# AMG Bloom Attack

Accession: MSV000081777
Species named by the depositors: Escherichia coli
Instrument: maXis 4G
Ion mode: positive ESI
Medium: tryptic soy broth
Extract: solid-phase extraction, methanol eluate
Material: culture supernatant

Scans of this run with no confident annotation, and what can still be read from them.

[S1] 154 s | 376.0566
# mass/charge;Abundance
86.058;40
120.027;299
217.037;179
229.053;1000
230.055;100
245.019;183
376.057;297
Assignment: Not annotated.

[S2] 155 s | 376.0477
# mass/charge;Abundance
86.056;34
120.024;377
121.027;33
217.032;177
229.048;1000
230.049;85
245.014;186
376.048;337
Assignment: Candidate ion formulas, none certain: C17H14NO7S+ (score 0.28, explains 89%).

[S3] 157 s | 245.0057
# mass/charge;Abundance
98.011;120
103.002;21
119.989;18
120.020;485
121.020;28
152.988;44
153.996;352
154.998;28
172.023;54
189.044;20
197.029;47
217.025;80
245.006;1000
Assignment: Candidate ion formulas, none certain: C8H9N2O3S2+ (score 0.26, explains 65%).

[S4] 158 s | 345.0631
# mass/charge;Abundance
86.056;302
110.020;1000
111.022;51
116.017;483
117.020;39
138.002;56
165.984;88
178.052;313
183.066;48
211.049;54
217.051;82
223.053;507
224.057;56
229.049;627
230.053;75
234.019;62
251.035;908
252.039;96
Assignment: Candidate ion formulas, none certain: C13H12F3N4O2S+ (score 0.18, explains 93%).

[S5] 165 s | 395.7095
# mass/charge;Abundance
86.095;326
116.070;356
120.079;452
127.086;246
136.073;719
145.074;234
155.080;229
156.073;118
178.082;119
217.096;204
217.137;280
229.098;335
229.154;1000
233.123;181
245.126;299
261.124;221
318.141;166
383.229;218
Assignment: Low-mass fragments fit 116.070 C5H10NO2+, 86.095 C5H12N+.

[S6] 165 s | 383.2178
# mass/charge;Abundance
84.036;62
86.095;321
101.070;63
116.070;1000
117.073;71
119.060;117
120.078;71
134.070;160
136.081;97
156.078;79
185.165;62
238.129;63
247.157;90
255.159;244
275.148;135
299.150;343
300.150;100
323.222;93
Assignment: Low-mass fragments fit 116.070 C5H10NO2+, 101.070 C4H9N2O+, 86.095 C5H12N+. Candidate ion formulas, none certain: C19H31N2O6+ (score 0.23, explains 84%).

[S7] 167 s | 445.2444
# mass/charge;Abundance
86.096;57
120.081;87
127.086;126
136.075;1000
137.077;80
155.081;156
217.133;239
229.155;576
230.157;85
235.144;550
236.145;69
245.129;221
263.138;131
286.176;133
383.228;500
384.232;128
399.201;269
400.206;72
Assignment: Neutral losses: C2H6O to 399.201. Low-mass fragments fit 86.096 C5H12N+.

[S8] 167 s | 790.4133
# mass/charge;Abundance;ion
120.081;66;C8H10N+
127.087;57;C6H11N2O+
136.075;148;C8H10NO+
155.081;140;C7H11N2O2+
183.150;29;C10H19N2O+
217.132;75;C13H17N2O+
218.136;28;
229.154;319;C11H21N2O3+
230.112;26;
230.157;47;
233.129;94;C13H17N2O2+
245.130;55;C19H17+
261.124;71;
286.175;131;
383.229;203;
384.228;35;
408.192;26;
790.414;1000;C41H56N7O9+ precursor
Assignment: [M+H]+ of C41H55N7O9; probably CCC(C)C(NC(=O)C1CCCN1C(=O)CNC(=O)C1CCCN1C(=O)C(Cc1ccccc1)NC(=O)C1CCCN1C(=O)C(N)Cc1ccc(O)cc1)C(=O)O or a near isomer. Estimated probability 0.74.
Possible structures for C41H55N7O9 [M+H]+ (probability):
  CCC(C)C(NC(=O)C1CCCN1C(=O)CNC(=O)C1CCCN1C(=O)C(Cc1ccccc1)NC(=O)C1CCCN1C(=O)C(N)Cc1ccc(O)cc1)C(=O)O (74%)
  not listed (26%)

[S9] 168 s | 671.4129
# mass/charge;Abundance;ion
120.080;109;C8H10N+
126.055;36;
171.149;35;
217.133;145;C13H17N2O+
245.128;82;C14H17N2O2+
263.139;38;
279.170;83;C15H23N2O3+
360.192;41;
376.222;79;
473.275;1000;
474.278;304;
475.281;30;
671.410;66;C35H55N6O7+ precursor
Assignment: [M+H]+ of C35H54N6O7; a weak lead is CC(C)CC(NC(=O)C(Cc1ccccc1)NC(=O)C1CCCN1C(=O)C1CCCN1C(=O)C(NC(=O)C(N)C(C)C)C(C)C)C(=O)O or something close to it. Class: Polypeptides. Estimated probability 0.58.
Possible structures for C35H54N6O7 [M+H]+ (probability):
  CC(C)CC(NC(=O)C(Cc1ccccc1)NC(=O)C1CCCN1C(=O)C1CCCN1C(=O)C(NC(=O)C(N)C(C)C)C(C)C)C(=O)O (58%)
  CCC(C)C(NC(=O)C(Cc1ccccc1)NC(=O)C1CCCN1C(=O)C1CCCN1C(=O)C(NC(=O)C(N)C(C)C)C(C)C)C(=O)O (in silico) (5%)
  not listed (37%)

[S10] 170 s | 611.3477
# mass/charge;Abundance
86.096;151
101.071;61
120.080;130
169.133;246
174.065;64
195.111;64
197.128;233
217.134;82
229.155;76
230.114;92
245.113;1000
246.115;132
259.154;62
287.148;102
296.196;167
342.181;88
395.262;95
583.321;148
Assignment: Low-mass fragments fit 101.071 C4H9N2O+, 86.096 C5H12N+.

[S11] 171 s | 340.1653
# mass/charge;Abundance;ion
86.095;32;C5H12N+
107.048;98;
112.112;34;C7H14N+
116.070;149;C5H10NO2+
151.051;37;C7H7N2O2+ (loss of C12H15NO)
168.052;65;
176.111;27;
177.085;27;
185.110;39;
205.118;28;
206.131;38;
212.117;85;C13H14N3+ (loss of C6H8O3)
215.113;27;
233.118;77;C14H17O3+ (loss of C5H5N3)
234.124;674;C12H16N3O2+ (loss of C7H6O)
235.124;68;C16H15N2+ (loss of C3H7NO3)
325.193;35;
340.165;1000;C19H22N3O3+ precursor
Assignment: Tentative composition C19H22N3O3+. Estimated probability 0.55.

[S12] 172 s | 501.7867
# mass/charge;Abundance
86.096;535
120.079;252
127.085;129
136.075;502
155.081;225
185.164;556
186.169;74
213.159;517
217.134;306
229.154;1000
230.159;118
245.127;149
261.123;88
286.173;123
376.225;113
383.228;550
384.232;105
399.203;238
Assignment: Low-mass fragments fit 86.096 C5H12N+.

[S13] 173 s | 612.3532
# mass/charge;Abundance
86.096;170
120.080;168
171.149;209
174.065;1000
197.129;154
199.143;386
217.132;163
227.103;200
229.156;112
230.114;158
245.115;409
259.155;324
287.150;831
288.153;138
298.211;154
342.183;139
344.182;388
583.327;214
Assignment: Low-mass fragments fit 86.096 C5H12N+.

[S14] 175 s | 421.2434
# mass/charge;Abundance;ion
151.122;626;C9H15N2+
152.124;68;
179.117;132;C10H15N2O+
207.112;1000;C11H15N2O2+
208.116;91;
215.138;696;C10H19N2O3+
216.142;62;
Assignment: Ion C21H33N4O5+, likely [M+H]+ of C21H32N4O5; structure open. Estimated probability 0.84.

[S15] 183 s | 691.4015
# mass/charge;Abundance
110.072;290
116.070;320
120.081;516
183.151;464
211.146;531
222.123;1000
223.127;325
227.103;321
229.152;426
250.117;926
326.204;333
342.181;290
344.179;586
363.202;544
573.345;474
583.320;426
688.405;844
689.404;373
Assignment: Low-mass fragments fit 120.081 C8H10N+, 116.070 C5H10NO2+.

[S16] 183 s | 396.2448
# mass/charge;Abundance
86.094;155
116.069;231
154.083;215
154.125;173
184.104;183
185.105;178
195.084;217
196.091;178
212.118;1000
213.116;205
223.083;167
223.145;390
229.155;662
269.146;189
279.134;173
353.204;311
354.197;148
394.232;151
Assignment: Neutral losses: C3H6 to 354.197. Low-mass fragments fit 116.069 C5H10NO2+.

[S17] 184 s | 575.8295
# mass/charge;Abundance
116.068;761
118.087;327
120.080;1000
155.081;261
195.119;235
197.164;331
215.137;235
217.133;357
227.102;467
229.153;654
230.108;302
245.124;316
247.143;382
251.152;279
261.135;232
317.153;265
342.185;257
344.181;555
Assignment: Low-mass fragments fit 118.087 C5H12NO2+.

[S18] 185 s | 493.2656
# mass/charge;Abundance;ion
138.054;80;C7H8NO2+
140.068;78;
154.121;52;
194.118;1000;C11H16NO2+
195.122;177;
215.140;68;C10H19N2O3+
223.142;434;C12H19N2O2+
224.145;90;
229.154;90;C11H21N2O3+
251.138;94;C13H19N2O3+
269.152;120;C18H21O2+
279.134;538;C14H19N2O4+
280.138;89;
348.196;99;C23H26NO2+ (loss of CH11N3O5)
349.195;72;C15H29N2O7+ (loss of C9H8N2)
376.188;139;C19H26N3O5+ (loss of C5H11NO2)
447.263;69;C23H35N4O5+ (loss of CH2O2)
493.268;144;C24H37N4O7+ precursor
Assignment: Ion C24H37N4O7+, likely [M+H]+ of C24H36N4O7; structure open. Estimated probability 0.86.

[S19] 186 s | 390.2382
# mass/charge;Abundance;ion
86.096;62;C5H12N+
105.071;59;C8H9+
118.083;42;
120.080;147;C8H10N+
130.065;44;C9H8N+
132.079;345;C9H10N+
133.080;52;
159.103;35;
188.143;944;C13H18N+
189.144;69;
231.152;84;
245.164;203;C15H21N2O+ (loss of C6H11NO3)
246.171;40;
273.159;482;C16H21N2O2+ (loss of C5H11NO2)
277.154;1000;C15H21N2O3+ (loss of C6H11NO)
278.158;241;
279.160;34;
390.238;611;C21H32N3O4+ precursor
Assignment: Tentative composition C21H32N3O4+. Estimated probability 0.78.

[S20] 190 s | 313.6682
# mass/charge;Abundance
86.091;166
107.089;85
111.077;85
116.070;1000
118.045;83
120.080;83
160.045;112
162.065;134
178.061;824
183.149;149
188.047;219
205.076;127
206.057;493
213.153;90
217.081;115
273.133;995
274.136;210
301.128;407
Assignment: Not annotated.

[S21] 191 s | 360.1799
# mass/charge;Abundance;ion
103.038;166;C4H7O3+
128.061;110;
143.071;98;C7H11O3+
155.072;208;
156.077;186;
167.073;130;
168.080;317;C12H10N+ (loss of C8H16O5)
170.096;100;C12H12N+ (loss of C8H14O5)
258.146;133;
270.146;436;C17H20NO2+ (loss of C3H6O3)
282.144;179;
283.153;129;C15H23O5+ (loss of C5H3N)
296.162;123;C19H22NO2+ (loss of CH2O2 + H2O)
300.161;472;C18H22NO3+ (loss of C2H4O2)
314.177;139;C19H24NO3+ (loss of CH2O2)
342.171;164;C20H24NO4+ (loss of H2O)
358.175;105;
360.180;1000;
Assignment: Ion C20H26NO5+, likely [M+H]+ of C20H25NO5; structure open. Estimated probability 0.84.

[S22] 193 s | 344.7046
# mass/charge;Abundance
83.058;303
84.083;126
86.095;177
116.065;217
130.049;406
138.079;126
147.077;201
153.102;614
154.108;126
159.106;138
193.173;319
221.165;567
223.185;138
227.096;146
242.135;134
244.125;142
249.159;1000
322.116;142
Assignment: Low-mass fragments fit 86.095 C5H12N+.

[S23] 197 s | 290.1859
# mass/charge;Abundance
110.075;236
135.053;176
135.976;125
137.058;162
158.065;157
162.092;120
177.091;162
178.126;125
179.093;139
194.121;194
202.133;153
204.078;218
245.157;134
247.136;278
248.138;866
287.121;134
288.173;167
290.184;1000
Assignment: Tentative composition C16H24N3O2+. This scan alone may not settle the call.

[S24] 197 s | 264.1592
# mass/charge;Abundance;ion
91.062;33;
99.078;63;
100.082;31;
103.044;32;
120.080;867;C8H10N+ (loss of C7H12O3)
121.083;68;
136.077;38;
161.075;32;
162.088;32;
166.087;1000;C9H12NO2+ (loss of C6H10O)
167.087;109;
210.095;34;
218.156;38;
223.794;31;
241.075;32;
264.156;59;
Assignment: Ion C15H22NO3+, likely [M+H]+ of C15H21NO3; structure open. This scan alone may not settle the call. Estimated probability 0.85.
Possible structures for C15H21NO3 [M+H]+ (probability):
  2-(4-methylpentanoylamino)-3-phenylpropanoic acid, CC(C)CCC(=O)NC(Cc1ccccc1)C(=O)O (16%)
  Phe-C6:0, CCCCCC(=O)NC(Cc1ccccc1)C(=O)O (5%)
  not listed (79%)

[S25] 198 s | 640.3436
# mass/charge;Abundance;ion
116.068;152;
174.065;175;C9H8N3O+
183.144;431;
192.077;867;C9H10N3O2+
211.145;445;C11H19N2O2+
212.142;122;C15H18N+
220.072;406;C10H10N3O3+
229.150;148;
287.152;986;
288.149;188;
315.143;323;
316.149;149;
326.208;1000;
327.210;332;
360.188;130;
412.199;560;C21H26N5O4+
413.202;177;
525.282;105;
Assignment: Ion C32H46N7O7+, likely [M+H]+ of C32H45N7O7; structure open. Estimated probability 0.79.
